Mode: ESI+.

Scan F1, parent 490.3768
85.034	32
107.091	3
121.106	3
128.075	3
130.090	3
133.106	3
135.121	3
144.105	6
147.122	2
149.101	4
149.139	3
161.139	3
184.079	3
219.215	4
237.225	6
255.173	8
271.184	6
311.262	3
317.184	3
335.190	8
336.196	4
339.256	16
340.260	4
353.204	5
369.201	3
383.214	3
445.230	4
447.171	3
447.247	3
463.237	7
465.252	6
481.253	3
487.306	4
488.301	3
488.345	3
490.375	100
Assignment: Best ion formula, uncertain: C26H52NO7+. The call may need more than this one scan. tR 318 s.

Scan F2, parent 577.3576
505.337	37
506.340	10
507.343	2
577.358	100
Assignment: Likely formula C27H54O11 ([M+Na]+, ion C27H54NaO11+). Class: Organooxygen compounds. This ion alone may not settle the call. Confidence 0.85. tR 326 s.

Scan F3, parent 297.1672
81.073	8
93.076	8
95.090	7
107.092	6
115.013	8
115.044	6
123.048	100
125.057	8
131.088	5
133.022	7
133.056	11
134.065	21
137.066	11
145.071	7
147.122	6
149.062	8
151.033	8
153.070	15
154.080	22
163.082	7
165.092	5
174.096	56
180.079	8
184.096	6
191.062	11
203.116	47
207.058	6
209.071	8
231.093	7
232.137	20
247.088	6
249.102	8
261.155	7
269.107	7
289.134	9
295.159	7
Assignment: Best ion formula, uncertain: C14H26NaO5+. The call may need more than this one scan. Much of the strong signal is not assigned to this ion. tR 329 s.

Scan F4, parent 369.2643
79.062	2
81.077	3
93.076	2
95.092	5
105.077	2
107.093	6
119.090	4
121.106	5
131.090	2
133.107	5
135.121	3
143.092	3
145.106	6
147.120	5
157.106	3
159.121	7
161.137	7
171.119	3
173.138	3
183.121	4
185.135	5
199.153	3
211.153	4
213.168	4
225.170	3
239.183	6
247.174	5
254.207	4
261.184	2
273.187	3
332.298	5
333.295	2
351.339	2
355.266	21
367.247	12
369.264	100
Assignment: Best ion formula, uncertain: C21H37O5+. This ion alone may not settle the call. tR 329 s.

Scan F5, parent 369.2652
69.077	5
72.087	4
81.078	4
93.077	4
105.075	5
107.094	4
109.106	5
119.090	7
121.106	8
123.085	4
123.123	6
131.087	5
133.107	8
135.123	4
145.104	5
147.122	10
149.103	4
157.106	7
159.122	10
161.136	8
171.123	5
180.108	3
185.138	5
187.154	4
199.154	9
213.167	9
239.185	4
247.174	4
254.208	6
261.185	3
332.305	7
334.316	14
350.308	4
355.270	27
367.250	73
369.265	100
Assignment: Ion formula C21H37O5+; adduct and structure open. This ion alone may not settle the call. tR 331 s.

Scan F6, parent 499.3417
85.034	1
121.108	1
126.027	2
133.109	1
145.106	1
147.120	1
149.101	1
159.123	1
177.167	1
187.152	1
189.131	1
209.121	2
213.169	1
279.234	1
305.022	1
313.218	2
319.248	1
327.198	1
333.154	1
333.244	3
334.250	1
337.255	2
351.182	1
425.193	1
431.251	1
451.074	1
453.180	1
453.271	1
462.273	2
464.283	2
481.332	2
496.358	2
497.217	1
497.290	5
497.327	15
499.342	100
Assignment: Mass differences fit H2O to 481.332. Best ion formula, uncertain: C29H48NaO5+. A better scan would help confirm this. tR 333 s.

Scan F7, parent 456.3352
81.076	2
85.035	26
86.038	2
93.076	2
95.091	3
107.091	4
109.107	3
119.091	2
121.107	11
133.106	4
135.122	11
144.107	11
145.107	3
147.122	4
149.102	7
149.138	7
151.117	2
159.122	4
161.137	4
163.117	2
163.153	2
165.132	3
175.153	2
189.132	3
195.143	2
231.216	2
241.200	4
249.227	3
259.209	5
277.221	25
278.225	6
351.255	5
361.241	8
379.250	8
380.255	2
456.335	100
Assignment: Best ion formula, uncertain: C25H46NO6+. tR 334 s.

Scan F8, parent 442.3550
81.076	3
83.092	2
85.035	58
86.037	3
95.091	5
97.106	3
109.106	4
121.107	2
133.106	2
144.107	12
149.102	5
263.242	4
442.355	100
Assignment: Best ion formula, uncertain: C25H48NO5+. tR 341 s.

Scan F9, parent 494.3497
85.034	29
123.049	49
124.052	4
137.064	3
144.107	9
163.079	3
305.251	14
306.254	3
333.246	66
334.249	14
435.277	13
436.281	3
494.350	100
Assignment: Mass differences fit C3H9N to 435.277. Best ion formula, uncertain: C28H48NO6+. A better scan would help confirm this. tR 341 s.

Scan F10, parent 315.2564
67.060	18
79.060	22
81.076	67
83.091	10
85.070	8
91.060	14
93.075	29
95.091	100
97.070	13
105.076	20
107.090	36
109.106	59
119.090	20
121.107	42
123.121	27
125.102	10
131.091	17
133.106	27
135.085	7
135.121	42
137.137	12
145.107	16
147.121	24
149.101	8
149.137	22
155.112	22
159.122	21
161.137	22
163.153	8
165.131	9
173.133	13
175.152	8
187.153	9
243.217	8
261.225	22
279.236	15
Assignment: Mass differences fit 2 H2O to 279.236, 3 H2O to 261.225. Likely formula C18H34O4 ([M+H]+, ion C18H35O4+). Much of the strong signal is not assigned to this ion. tR 345 s.

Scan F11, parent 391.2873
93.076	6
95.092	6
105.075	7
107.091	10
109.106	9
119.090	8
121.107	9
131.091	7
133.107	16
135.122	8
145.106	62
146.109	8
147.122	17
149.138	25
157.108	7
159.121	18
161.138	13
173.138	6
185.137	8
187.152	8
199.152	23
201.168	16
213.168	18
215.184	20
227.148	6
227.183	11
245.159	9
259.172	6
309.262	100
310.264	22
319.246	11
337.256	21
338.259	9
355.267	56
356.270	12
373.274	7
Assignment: Mass differences fit 2 H2O to 355.267, 3 H2O to 337.256. Ion formula C24H39O4+; adduct and structure open. A better scan would help confirm this. Much of the strong signal is not assigned to this ion. tR 347 s.

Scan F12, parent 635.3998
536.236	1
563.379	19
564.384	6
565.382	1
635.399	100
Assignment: Likely formula C30H60O12 ([M+Na]+, ion C30H60NaO12+). This ion alone may not settle the call. Confidence 0.78. tR 347 s.

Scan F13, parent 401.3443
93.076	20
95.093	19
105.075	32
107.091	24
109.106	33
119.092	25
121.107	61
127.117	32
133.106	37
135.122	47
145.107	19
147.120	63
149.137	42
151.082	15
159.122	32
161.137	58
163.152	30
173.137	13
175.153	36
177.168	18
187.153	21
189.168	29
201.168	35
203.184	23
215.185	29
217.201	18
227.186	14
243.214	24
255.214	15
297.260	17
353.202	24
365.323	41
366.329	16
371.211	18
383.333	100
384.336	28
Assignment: Mass differences fit H2O to 383.333, 2 H2O to 365.323. Fragments: 383.333 C27H43O+, 365.323 C27H41+, 243.214 C18H27+. Ion formula C27H45O2+; adduct and structure open. Much of the strong signal is not assigned to this ion. tR 352 s.

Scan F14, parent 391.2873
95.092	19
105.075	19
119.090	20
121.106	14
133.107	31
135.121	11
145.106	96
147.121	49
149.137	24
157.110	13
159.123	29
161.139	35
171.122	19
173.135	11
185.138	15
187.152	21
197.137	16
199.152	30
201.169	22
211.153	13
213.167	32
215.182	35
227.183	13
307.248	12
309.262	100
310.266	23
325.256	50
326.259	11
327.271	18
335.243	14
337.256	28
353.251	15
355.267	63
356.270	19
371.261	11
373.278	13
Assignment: Mass differences fit H2O to 373.278, 2 H2O to 355.267, 3 H2O to 337.256, CH2O2 + H2O to 327.271. Ion formula C24H39O4+; adduct and structure open. Much of the strong signal is not assigned to this ion. tR 353 s.

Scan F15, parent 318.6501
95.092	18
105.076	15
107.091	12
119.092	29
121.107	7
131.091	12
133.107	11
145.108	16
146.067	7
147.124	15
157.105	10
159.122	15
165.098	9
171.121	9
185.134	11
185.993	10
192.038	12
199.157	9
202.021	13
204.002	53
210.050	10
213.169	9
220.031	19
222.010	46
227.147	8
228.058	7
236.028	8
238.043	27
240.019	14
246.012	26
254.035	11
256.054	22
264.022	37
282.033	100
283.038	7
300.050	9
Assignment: Formula: undetermined. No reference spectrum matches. tR 354 s.

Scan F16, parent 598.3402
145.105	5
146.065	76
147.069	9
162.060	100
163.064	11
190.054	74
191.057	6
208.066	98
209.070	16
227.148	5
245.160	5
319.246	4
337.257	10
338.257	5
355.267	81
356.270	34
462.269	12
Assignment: Tentative formulas, best first: C31H52NO8S+ (score 0.10, explains 100%). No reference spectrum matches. tR 354 s.

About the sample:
Organism: Mus musculus
Instrument: impact
Study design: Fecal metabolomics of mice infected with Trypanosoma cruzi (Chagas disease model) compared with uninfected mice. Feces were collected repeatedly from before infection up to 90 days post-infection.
Sample metadata: latitude and longitude as deposited: 32.84 N, 117.26 W; infection phase: post; health: healthy; treatment: uninfected control; material: feces; method: LC-MS C18 positive ESI, maXis Impact; extract: 50% methanol; time: day 14 post-infection
Tags: Chagas, fecal, Trypanosoma cruzi
Repository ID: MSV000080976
